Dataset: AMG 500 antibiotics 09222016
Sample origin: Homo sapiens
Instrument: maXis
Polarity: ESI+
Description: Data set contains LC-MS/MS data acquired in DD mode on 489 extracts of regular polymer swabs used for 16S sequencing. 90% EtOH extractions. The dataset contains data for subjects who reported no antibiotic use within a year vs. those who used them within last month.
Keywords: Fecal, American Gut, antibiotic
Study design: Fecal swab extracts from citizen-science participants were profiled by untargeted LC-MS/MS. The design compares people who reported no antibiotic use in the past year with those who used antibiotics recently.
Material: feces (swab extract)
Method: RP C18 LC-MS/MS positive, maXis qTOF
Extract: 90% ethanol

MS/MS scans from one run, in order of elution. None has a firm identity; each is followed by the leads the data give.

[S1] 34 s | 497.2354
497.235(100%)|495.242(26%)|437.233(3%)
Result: Tentative composition C20H42KO11+. This ion alone may not settle the call.

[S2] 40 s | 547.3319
133.085(100%) = C6H13O3+|89.059(91%) = C4H9O2+|177.110(29%)|87.042(11%)|503.306(10%) = C22H47O12+|544.264(10%)|327.202(9%)|309.189(8%) = C14H29O7+|221.136(8%)|504.309(7%)|175.093(6%)|107.068(6%)|131.071(5%)|135.100(5%)
Result: Likely dodecaethylene glycol, OCCOCCOCCOCCOCCOCCOCCOCCOCCOCCOCCOCCO (C24H50O13, [M+H]+). This scan alone may not settle the call. (p = 0.77).
Candidates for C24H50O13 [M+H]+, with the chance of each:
0.77 dodecaethylene glycol, OCCOCCOCCOCCOCCOCCOCCOCCOCCOCCOCCOCCO
0.06 OCCOCCOCCOCCOCCOCCCCOCCOCCOCCOCCOCCOO
0.17 other

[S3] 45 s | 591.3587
133.085(100%) = C6H13O3+|89.059(69%) = C4H9O2+|177.112(63%) = C8H17O4+|525.285(30%)|591.351(25%) = precursor|547.330(24%) = C24H51O13+|542.264(24%)|283.174(23%) = C12H27O7+|503.293(17%)|371.220(15%)|107.071(12%)|221.140(12%)|90.064(12%)|239.146(11%)
Result: Likely HO-PEG13-OH, OCCOCCOCCOCCOCCOCCOCCOCCOCCOCCOCCOCCOCCO (C26H54O14, [M+H]+). (p = 0.85).
Candidates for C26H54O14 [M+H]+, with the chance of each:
0.85 HO-PEG13-OH, OCCOCCOCCOCCOCCOCCOCCOCCOCCOCCOCCOCCOCCO
0.15 other

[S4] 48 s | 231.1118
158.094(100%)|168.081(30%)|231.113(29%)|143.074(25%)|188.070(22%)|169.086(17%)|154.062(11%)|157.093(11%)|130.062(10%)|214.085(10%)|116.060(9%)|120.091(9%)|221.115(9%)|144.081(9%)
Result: Composition C13H15N2O2+; not identified further. This scan alone may not settle the call. Some main peaks are unassigned, so the spectrum may be mixed.

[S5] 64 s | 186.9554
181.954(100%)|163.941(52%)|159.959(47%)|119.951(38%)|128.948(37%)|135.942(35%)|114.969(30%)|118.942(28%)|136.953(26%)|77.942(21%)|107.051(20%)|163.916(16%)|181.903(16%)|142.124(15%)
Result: Likely inorganic or metal-containing ion. (p = 0.65)

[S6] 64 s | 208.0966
166.086(100%) = C9H12NO2+|120.079(65%)|208.094(14%) = precursor|162.089(14%)|144.003(12%)|205.029(10%)|103.054(8%) = C8H7+|164.091(8%)|157.096(7%)|124.004(6%)|172.004(6%)|144.098(4%)|163.067(3%)|193.058(3%)
Result: C11H14NO3+; most likely C11H13NO3 as [M+H]+. No structure assigned. This scan alone may not settle the call. (p = 0.84).
Candidates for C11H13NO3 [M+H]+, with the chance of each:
0.24 N-acetylphenylalanine, CC(=O)NC(Cc1ccccc1)C(=O)O
0.76 other

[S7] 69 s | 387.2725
205.130(100%) = C10H18N2NaO+|206.135(22%)|178.121(16%) = C11H16NO+|236.090(3%)|371.215(3%)|196.129(2%)|231.131(2%)|166.978(2%)|223.001(2%)|340.101(2%)|376.653(2%)|194.012(2%)|203.019(2%)|378.184(2%)
Result: Tentative composition C20H36N4NaO2+. This scan alone may not settle the call. (p = 0.76)

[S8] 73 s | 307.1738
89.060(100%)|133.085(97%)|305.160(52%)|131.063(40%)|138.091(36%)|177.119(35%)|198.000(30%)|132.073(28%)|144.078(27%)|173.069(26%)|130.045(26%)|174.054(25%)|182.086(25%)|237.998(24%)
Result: Candidate ion formulas, none certain: C14H27O7+ 0.08. By mass alone: 138.091 C8H12NO+, 89.060 C4H9O2+.

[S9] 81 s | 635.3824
133.086(100%) = C6H13O3+|89.058(80%) = C4H9O2+|177.110(46%)|87.041(15%)|221.140(15%)|635.384(14%) = precursor|178.116(11%)|223.155(10%)|107.070(8%) = C4H11O3+|474.397(7%)|591.346(7%)|157.032(7%)|284.126(7%)|115.072(7%)
Result: Likely HO-PEG14-OH, OCCOCCOCCOCCOCCOCCOCCOCCOCCOCCOCCOCCOCCOCCO (C28H58O15, [M+H]+). This scan alone may not settle the call. (p = 0.79).
Candidates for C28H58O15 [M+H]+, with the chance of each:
0.79 HO-PEG14-OH, OCCOCCOCCOCCOCCOCCOCCOCCOCCOCCOCCOCCOCCOCCO
0.21 other

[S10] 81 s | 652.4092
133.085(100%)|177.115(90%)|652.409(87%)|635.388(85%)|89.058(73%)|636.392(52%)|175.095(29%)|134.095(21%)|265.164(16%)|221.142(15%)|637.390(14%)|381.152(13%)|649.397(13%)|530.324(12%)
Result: Composition C28H62NO15+; not identified further.

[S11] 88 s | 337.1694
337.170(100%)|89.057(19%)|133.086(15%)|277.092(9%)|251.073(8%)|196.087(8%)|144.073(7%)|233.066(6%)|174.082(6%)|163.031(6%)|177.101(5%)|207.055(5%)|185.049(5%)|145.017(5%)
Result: No confident match or formula.

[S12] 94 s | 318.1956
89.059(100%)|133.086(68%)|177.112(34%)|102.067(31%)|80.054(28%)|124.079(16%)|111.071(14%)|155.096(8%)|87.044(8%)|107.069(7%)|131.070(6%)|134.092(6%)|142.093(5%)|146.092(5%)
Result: By mass alone: 89.059 C4H9O2+, 87.044 C4H7O2+.

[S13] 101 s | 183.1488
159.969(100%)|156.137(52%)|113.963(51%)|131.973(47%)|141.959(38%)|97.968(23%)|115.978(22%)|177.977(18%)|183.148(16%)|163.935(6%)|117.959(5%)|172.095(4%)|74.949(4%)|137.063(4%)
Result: Likely inorganic or metal-containing ion. This scan alone may not settle the call. (p = 0.78)

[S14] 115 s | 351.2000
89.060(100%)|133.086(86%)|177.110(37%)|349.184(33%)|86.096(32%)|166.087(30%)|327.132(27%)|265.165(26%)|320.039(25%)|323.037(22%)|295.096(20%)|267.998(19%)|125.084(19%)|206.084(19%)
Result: By mass alone: 133.086 C6H13O3+, 86.096 C5H12N+.

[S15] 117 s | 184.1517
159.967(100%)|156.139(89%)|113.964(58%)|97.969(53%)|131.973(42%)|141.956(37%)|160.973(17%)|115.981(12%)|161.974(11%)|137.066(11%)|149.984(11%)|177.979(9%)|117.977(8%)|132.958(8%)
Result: Likely inorganic or metal-containing ion. (p = 0.80)

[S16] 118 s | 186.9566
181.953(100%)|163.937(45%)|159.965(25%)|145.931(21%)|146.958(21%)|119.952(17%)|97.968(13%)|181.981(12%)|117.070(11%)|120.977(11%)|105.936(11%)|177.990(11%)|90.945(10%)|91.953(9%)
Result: Likely inorganic or metal-containing ion. (p = 0.65)

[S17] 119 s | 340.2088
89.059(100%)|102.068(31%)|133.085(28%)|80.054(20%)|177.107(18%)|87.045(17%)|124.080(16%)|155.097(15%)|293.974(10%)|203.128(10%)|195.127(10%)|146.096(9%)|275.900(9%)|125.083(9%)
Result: By mass alone: 146.096 C10H12N+, 89.059 C4H9O2+.

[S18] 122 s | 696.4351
696.439(100%) = precursor|679.409(67%) = C30H63O16+|133.084(61%)|89.059(47%) = C4H9O2+|177.109(29%)|680.413(21%)|221.138(18%) = C10H21O5+|87.045(17%) = C4H7O2+|134.083(8%)|635.377(7%)|379.462(6%)|566.072(6%)|241.116(6%)|438.651(6%)
Result: Likely HO-PEG15-OH, OCCOCCOCCOCCOCCOCCOCCOCCOCCOCCOCCOCCOCCOCCOCCO (C30H62O16, [M+NH4]+). Likely class: Organooxygen compounds. (p = 0.85).
Candidates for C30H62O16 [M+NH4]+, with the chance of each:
0.85 HO-PEG15-OH, OCCOCCOCCOCCOCCOCCOCCOCCOCCOCCOCCOCCOCCOCCOCCO
0.15 other

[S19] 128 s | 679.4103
133.086(100%) = C6H13O3+|89.059(81%) = C4H9O2+|177.111(77%) = C8H17O4+|679.406(25%) = precursor|221.139(24%)|87.044(16%) = C4H7O2+|175.095(15%)|178.117(12%)|131.068(11%)|397.236(7%)|309.189(6%) = C14H29O7+|353.215(6%) = C16H33O8+|283.171(5%)|90.064(5%)
Result: [M+H]+ of C30H62O16; best candidate, uncertain: HO-PEG15-OH, OCCOCCOCCOCCOCCOCCOCCOCCOCCOCCOCCOCCOCCOCCOCCO. (p = 0.68).
Candidates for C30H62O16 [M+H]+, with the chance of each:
0.68 HO-PEG15-OH, OCCOCCOCCOCCOCCOCCOCCOCCOCCOCCOCCOCCOCCOCCOCCO
0.32 other

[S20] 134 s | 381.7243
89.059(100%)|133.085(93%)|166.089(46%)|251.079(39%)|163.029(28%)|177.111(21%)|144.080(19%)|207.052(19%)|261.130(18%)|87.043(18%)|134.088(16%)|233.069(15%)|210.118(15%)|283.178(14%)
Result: By mass alone: 144.080 C10H10N+, 89.059 C4H9O2+, 87.043 C4H7O2+.

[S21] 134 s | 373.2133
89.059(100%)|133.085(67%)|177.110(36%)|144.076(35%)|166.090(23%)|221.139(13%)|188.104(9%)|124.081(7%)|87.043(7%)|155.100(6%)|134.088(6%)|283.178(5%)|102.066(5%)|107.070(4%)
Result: Probably not a sample metabolite as such: magnesium adduct ion, MgC11H33N4O8+. (p = 0.58)

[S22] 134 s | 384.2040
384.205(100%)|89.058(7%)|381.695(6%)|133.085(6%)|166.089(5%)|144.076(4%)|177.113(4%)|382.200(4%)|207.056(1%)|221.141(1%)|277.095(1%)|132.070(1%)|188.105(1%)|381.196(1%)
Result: By mass alone: 144.076 C5H10N3O2+, 133.085 C6H13O3+.

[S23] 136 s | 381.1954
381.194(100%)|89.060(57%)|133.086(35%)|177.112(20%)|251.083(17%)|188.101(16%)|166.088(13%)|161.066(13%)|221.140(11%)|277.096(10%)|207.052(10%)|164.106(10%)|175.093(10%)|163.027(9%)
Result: By mass alone: 133.086 C6H13O3+, 89.060 C4H9O2+.

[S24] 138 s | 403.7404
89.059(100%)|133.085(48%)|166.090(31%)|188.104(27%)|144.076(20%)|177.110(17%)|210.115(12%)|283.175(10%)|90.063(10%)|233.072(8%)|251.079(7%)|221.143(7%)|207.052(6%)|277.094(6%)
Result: By mass alone: 144.076 C5H10N3O2+, 89.059 C4H9O2+.

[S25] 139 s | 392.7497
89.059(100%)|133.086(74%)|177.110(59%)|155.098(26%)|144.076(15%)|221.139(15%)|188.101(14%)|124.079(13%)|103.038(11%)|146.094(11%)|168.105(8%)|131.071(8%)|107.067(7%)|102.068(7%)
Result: By mass alone: 144.076 C5H10N3O2+, 133.086 C6H13O3+, 103.038 C4H7O3+, 89.059 C4H9O2+.

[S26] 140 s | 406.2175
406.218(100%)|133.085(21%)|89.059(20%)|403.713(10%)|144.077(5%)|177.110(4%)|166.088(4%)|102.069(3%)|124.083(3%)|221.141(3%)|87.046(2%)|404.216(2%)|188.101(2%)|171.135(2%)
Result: By mass alone: 133.085 C6H13O3+, 89.059 C4H9O2+.

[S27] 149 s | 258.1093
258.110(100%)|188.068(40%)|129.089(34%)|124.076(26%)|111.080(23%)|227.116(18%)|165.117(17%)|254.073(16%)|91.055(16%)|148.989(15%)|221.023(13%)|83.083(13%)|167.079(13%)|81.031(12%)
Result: Composition C13H17NNaO3+; not identified further. This ion alone may not settle the call.

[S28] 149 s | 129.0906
129.090(100%) = precursor|93.070(28%) = C7H9+|111.081(13%) = C7H11O+|105.045(10%)|79.053(6%) = C6H7+|83.086(5%)|102.013(5%)
Result: C7H13O2+; most likely C7H12O2 as [M+H]+. No structure assigned. (p = 0.86)

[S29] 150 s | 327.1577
137.059(100%) = C8H9O2+|163.075(80%) = C10H11O2+|133.064(29%) = C9H9O+|151.075(28%) = C9H11O2+|295.135(22%)|131.048(12%) = C9H7O+|325.158(11%)|175.080(8%)|135.081(8%)|177.095(7%)|325.204(7%)|260.122(6%)|220.089(6%)|246.110(6%)
Result: Composition C20H23O4+; not identified further. This scan alone may not settle the call. (p = 0.97).
Candidates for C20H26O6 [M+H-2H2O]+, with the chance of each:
0.25 Secoisolariciresinol, COc1cc(CC(CO)C(CO)Cc2ccc(O)c(OC)c2)ccc1O
0.03 COc1ccc(CC(CO)C(CO)Cc2ccc(O)c(OC)c2)cc1O (in silico)
0.72 other
